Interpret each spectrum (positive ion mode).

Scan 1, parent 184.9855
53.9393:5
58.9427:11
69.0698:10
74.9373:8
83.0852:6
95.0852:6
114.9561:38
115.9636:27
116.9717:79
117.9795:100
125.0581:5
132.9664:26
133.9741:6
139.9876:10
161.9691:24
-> Likely inorganic or metal-containing ion. (p = 0.80). It comes off at 5.8 min.

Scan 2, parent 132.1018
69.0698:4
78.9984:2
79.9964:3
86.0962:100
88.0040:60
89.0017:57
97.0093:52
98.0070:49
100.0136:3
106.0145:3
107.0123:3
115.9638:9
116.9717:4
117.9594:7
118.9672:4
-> Tentatively Leucine, CC(C)CC(N)C(=O)O or a related isomer (C6H13NO2, [M+H]+). Some main peaks are unassigned, so the spectrum may be mixed. It comes off at 5.8 min.

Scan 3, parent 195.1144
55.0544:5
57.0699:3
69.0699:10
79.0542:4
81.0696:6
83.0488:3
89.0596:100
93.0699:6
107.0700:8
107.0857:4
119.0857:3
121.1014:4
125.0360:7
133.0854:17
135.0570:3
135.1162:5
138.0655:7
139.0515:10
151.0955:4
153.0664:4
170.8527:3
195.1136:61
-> The ion is C8H20O3P+. It comes off at 5.6 min.

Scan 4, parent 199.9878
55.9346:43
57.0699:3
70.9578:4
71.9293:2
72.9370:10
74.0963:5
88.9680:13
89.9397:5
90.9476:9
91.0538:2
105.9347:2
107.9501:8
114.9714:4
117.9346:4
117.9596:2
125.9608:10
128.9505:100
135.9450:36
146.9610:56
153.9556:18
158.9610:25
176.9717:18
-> Likely inorganic or metal-containing ion. (p = 0.80). It comes off at 5.7 min.

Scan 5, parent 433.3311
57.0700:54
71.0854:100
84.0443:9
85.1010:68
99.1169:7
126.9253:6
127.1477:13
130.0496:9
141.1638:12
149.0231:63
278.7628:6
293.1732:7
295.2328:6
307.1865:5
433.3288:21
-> C27H45O4+; most likely C27H44O4 as [M+H]+. No structure assigned. Class: Benzene and substituted derivatives. (p = 0.90). It comes off at 5.8 min.
Peak assignments: 433.3288 precursor | 293.1732 C17H25O4+ | 149.0231 C8H5O3+ | 141.1638 C10H21+ | 127.1477 C9H19+ | 99.1169 C7H15+ | 85.1010 C6H13+ | 71.0854 C5H11+ | 57.0700 C4H9+
Chance of each structure for C27H44O4 [M+H]+: CC(C)CCCCCCCOC(=O)c1ccccc1C(=O)OCCCCCCC(C)C (0.14) | 2-O-decyl 1-O-nonyl benzene-1,2-dicarboxylate, CCCCCCCCCCOC(=O)c1ccccc1C(=O)OCCCCCCCCC (0.09) | none of these (0.77)

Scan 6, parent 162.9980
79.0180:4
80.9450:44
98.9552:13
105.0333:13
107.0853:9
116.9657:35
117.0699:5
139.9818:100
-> Likely inorganic or metal-containing ion. (p = 0.80). It comes off at 5.7 min.

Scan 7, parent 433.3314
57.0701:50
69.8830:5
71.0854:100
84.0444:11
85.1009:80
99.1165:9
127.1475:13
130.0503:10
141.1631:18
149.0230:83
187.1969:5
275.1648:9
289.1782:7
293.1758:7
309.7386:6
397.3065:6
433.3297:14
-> C27H45O4+; most likely C27H44O4 as [M+H]+. No structure assigned. Class: Benzene and substituted derivatives. (p = 0.89). It comes off at 5.7 min.
Peak assignments: 433.3297 precursor | 289.1782 C18H25O3+ | 149.0230 C8H5O3+ | 141.1631 C10H21+ | 127.1475 C9H19+ | 99.1165 C7H15+ | 85.1009 C6H13+ | 71.0854 C5H11+ | 57.0701 C4H9+
Chance of each structure for C27H44O4 [M+H]+: CC(C)CCCCCCCOC(=O)c1ccccc1C(=O)OCCCCCCC(C)C (0.14) | 2-O-decyl 1-O-nonyl benzene-1,2-dicarboxylate, CCCCCCCCCCOC(=O)c1ccccc1C(=O)OCCCCCCCCC (0.09) | none of these (0.77)

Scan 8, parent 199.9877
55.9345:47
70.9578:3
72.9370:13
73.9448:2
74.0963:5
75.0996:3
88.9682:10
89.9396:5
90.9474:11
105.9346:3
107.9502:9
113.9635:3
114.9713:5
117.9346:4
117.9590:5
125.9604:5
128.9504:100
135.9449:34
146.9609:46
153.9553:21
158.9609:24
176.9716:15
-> Likely inorganic or metal-containing ion. (p = 0.80). It comes off at 5.8 min.

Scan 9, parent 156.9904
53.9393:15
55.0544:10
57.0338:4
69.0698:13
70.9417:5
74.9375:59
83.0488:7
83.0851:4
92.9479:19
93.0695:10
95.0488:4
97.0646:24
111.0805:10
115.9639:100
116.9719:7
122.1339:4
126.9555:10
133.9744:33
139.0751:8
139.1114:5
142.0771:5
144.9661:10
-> Likely inorganic or metal-containing ion. (p = 0.80). It comes off at 5.6 min.

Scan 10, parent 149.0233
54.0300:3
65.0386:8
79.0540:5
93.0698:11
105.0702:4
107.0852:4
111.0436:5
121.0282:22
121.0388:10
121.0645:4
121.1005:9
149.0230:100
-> The ion is C8H5O3+. It comes off at 5.7 min.

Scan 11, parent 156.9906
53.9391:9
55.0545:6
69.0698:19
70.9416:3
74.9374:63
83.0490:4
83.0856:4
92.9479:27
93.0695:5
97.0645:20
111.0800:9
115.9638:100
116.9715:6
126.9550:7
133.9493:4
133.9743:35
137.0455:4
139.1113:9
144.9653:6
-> Likely inorganic or metal-containing ion. (p = 0.80). It comes off at 5.8 min.

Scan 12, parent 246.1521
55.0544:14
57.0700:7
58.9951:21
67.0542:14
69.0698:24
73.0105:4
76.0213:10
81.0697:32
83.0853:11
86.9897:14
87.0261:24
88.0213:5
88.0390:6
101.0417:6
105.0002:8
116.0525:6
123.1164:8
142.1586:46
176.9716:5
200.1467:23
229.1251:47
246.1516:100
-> Likely 2-octyl-1,3-thiazolidine-4-carboxylic acid, CCCCCCCCC1NC(C(=O)O)CS1 (C12H23NO2S, [M+H]+). Class: Carboxylic acids and derivatives. (p = 0.70). It comes off at 5.7 min.
Peak assignments: 246.1516 precursor | 229.1251 C12H21O2S+ loss of NH3 | 200.1467 C11H22NS+ loss of CH2O2 | 142.1586 C9H20N+ | 123.1164 C9H15+ | 116.0525 C5H10NS+ | 105.0002 C3H5O2S+ | 101.0417 C5H9S+ | 88.0390 C3H6NO2+ | 88.0213 C3H6NS+ | 87.0261 C4H7S+ | 86.9897 C3H3OS+ | 83.0853 C6H11+ | 81.0697 C6H9+ | 76.0213 C2H6NS+ | 73.0105 C3H5S+ | 69.0698 C5H9+ | 67.0542 C5H7+ | 58.9951 C2H3S+ | 57.0700 C4H9+ from *CCCC | 55.0544 C4H7+
Chance of each structure for C12H23NO2S [M+H]+: 2-octyl-1,3-thiazolidine-4-carboxylic acid, CCCCCCCCC1NC(C(=O)O)CS1 (0.70) | none of these (0.30)

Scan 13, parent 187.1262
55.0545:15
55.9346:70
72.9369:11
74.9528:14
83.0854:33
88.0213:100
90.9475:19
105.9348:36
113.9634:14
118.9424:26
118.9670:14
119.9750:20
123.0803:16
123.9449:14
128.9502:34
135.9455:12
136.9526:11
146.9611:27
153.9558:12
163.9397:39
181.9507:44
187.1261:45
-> The ion is C9H19N2S+. This scan alone may not settle the call. Some main peaks are unassigned, so the spectrum may be mixed. It comes off at 5.6 min.

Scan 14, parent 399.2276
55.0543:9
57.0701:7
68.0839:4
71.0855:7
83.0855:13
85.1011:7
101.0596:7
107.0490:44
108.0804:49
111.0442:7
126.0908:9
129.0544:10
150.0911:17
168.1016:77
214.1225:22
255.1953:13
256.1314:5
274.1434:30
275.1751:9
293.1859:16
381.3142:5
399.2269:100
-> C23H31N2O4+; most likely C23H30N2O4 as [M+H]+. No structure assigned. (p = 0.80). It comes off at 5.8 min.
Peak assignments: 399.2269 precursor | 293.1859 C16H25N2O3+ | 275.1751 C16H23N2O2+ | 274.1434 C16H20NO3+ | 255.1953 C15H27O3+ | 214.1225 C14H16NO+ | 168.1016 C9H14NO2+ | 150.0911 C9H12NO+ | 129.0544 C6H9O3+ | 126.0908 C7H12NO+ | 111.0442 C6H7O2+ | 108.0804 C7H10N+ | 107.0490 C7H7O+ | 101.0596 C5H9O2+ | 85.1011 C6H13+ | 83.0855 C6H11+ | 71.0855 C5H11+ | 57.0701 C4H9+ | 55.0543 C4H7+

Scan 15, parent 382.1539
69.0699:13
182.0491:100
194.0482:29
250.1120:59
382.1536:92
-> Likely CSc1nc(NCC=C(C)C)c2ncn(C3OC(CO)C(O)C3O)c2n1 (C16H23N5O4S, [M+H]+). Class: Purine nucleosides. (p = 0.78). It comes off at 5.6 min.
Peak assignments: 382.1536 precursor | 250.1120 C11H16N5S+ from *n1cnc2c(NCC=C(C)C)nc(SC)nc21 | 182.0491 C6H8N5S+ | 69.0699 C5H9+ from *CC=C(C)C
Chance of each structure for C16H23N5O4S [M+H]+: CSc1nc(NCC=C(C)C)c2ncn(C3OC(CO)C(O)C3O)c2n1 (0.78) | none of these (0.22)

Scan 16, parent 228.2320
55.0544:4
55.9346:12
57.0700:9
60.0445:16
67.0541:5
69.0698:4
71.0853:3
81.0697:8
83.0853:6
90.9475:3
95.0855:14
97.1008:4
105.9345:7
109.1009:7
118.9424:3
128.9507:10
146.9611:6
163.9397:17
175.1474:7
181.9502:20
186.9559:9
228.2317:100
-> C14H30NO+; most likely C14H29NO as [M+H]+. No structure assigned. It comes off at 5.7 min.

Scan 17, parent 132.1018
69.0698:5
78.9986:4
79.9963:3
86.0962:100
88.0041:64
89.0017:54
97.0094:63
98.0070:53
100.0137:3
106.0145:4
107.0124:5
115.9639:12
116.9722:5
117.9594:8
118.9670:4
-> Tentatively Leucine, CC(C)CC(N)C(=O)O or a related isomer (C6H13NO2, [M+H]+). Some main peaks are unassigned, so the spectrum may be mixed. It comes off at 5.6 min.

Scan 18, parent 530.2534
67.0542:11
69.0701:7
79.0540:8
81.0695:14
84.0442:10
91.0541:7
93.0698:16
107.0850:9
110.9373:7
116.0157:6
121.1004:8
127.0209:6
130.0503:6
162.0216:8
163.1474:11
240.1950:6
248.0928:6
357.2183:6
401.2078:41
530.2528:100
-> Ion formula probably C24H40N3O8S+. This ion alone may not settle the call. (p = 0.79). It comes off at 5.7 min.
Peak assignments: 530.2528 precursor | 240.1950 C14H26NO2+ | 163.1474 C12H19+ | 162.0216 C5H8NO3S+ | 130.0503 C5H8NO3+ | 127.0209 C6H7OS+ | 121.1004 C9H13+ | 116.0157 C4H6NOS+ | 107.0850 C8H11+ | 93.0698 C7H9+ | 91.0541 C7H7+ | 84.0442 C4H6NO+ | 81.0695 C6H9+ | 79.0540 C6H7+ | 69.0701 C5H9+ | 67.0542 C5H7+

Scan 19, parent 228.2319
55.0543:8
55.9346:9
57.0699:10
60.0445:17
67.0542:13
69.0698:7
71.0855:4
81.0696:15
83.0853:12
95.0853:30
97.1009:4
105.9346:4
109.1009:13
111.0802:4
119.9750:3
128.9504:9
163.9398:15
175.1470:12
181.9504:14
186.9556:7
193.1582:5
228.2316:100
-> C14H30NO+; most likely C14H29NO as [M+H]+. No structure assigned. (p = 0.78). It comes off at 5.8 min.
Peak assignments: 228.2316 precursor | 111.0802 C7H11O+ | 109.1009 C8H13+ | 97.1009 C7H13+ | 95.0853 C7H11+ | 83.0853 C6H11+ | 81.0696 C6H9+ | 71.0855 C5H11+ | 69.0698 C5H9+ | 67.0542 C5H7+ | 60.0445 C2H6NO+ | 57.0699 C4H9+ | 55.0543 C4H7+

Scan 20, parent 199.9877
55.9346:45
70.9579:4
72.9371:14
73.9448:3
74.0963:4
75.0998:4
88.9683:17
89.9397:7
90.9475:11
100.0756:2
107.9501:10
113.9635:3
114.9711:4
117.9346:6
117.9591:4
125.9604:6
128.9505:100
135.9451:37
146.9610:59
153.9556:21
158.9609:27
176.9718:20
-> Likely inorganic or metal-containing ion. (p = 0.80). It comes off at 5.6 min.

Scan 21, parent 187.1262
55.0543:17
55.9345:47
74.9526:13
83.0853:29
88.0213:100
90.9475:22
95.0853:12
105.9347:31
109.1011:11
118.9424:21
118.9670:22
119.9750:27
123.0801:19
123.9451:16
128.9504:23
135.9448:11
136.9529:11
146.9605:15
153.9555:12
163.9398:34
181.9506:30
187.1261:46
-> The ion is C9H19N2S+. This scan alone may not settle the call. Some main peaks are unassigned, so the spectrum may be mixed. It comes off at 5.8 min.

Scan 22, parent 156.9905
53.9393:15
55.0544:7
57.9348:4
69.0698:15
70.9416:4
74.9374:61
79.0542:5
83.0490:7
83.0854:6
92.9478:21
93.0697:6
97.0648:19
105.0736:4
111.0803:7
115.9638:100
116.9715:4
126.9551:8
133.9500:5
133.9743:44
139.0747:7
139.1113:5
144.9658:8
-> Likely inorganic or metal-containing ion. (p = 0.80). It comes off at 5.7 min.

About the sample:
Organism: Mus musculus
Mass spectrometer: Q Exactive
Study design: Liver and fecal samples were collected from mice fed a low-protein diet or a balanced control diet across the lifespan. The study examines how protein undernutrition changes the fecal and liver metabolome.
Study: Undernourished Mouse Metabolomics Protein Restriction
